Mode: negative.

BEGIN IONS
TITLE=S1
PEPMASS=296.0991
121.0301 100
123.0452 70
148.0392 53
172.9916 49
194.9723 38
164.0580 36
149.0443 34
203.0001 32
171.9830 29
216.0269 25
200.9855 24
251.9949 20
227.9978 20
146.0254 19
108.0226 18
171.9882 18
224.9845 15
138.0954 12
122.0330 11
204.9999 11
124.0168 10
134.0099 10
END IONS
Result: Neutral losses: C5H8O4 to 164.0580. tR 109 s. CE 15.

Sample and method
Instrument: Waters SYNAPT G2-S
